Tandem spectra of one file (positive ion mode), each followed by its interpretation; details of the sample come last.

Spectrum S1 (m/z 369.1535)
* 145.0286 (30) (C9H5O2+)
* 177.0548 (100) (C10H9O3+)
* 178.0583 (13)
* 185.0422 (27) (C6H10NaO5+)
* 207.0994 (66) (C10H16NaO3+)
* 208.1028 (9)
* 369.1523 (41) (C16H26NaO8+ precursor)
ID: Ion formula probably C16H26NaO8+. Estimated probability 0.79. RT 2.2 min.

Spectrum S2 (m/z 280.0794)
* 86.0965 (8) (C5H12N+)
* 89.0607 (5) (C4H9O2+)
* 120.0809 (100) (C8H10N+)
* 121.0843 (19)
* 166.0503 (7) (C8H8NO3+)
* 192.0634 (18) (C8H11NNaO3+)
* 218.1216 (5)
* 220.0583 (13) (C9H11NNaO4+)
* 224.1312 (5)
* 235.1445 (12)
* 236.1279 (8)
* 248.0532 (26) (C10H11NNaO5+)
* 253.1550 (10)
* 263.1406 (8)
* 264.1595 (81)
* 280.0835 (6)
ID: Ion formula probably C11H15NNaO6+. Estimated probability 0.51. RT 2.2 min.

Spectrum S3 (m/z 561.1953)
* 83.0111 (1) (C2H4NaO2+)
* 86.0973 (1)
* 95.0114 (3) (C3H4NaO2+)
* 96.0191 (1)
* 102.0554 (1)
* 111.0065 (1)
* 112.0142 (1)
* 113.0222 (3)
* 122.9907 (1)
* 126.0305 (1)
* 141.0179 (1) (C6H5O4+)
* 157.0485 (1)
* 163.0412 (1)
* 166.0511 (1)
* 185.0423 (7) (C6H10NaO5+)
* 201.0402 (3) (C8H9O6+)
* 202.0601 (10) (C10H11NaO3+•)
* 203.0555 (8) (C8H11O6+)
* 217.0504 (1) (C12H9O4+)
* 232.0714 (7) (C11H13NaO4+•)
* 351.1246 (3) (C12H24NaO10+)
* 369.1625 (1)
* 381.1201 (1) (C18H21O9+)
* 399.1485 (2)
* 547.3452 (1)
* 561.1951 (100) (C26H34NaO12+ precursor)
ID: Tentatively COc1cc(C(OC2OC(CO)C(O)C(O)C2O)C(CO)Oc2ccc(C=CCO)cc2OC)ccc1O or a related isomer (C26H34O12, [M+Na]+). Estimated probability 0.52. RT 2.2 min.
Structure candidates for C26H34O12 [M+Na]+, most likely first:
- COc1cc(C(OC2OC(CO)C(O)C(O)C2O)C(CO)Oc2ccc(C=CCO)cc2OC)ccc1O, p=0.23
- COc1ccc(C(OC2OC(CO)C(O)C(O)C2O)C(CO)Oc2ccc(C=CCO)cc2OC)cc1O, p=0.10
- Citrusin A, COc1cc(C=CCO)ccc1OC(CO)C(O)c1ccc(OC2OC(CO)C(O)C(O)C2O)c(OC)c1, p=0.06
- COc1cc(C(O)C(COC2OC(CO)C(O)C(O)C2O)Oc2ccc(C=CCO)cc2OC)ccc1O, p=0.05
- other, p=0.56

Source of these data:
Organism or sample type: Zea mays
MS platform: Q-Exactive
Preparation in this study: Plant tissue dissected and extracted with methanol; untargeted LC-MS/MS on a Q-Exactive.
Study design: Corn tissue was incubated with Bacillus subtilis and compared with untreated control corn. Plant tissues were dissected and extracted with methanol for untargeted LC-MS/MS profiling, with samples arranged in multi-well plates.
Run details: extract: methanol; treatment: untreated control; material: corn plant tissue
Data set: Corn-Bacillus Interaction V
MassIVE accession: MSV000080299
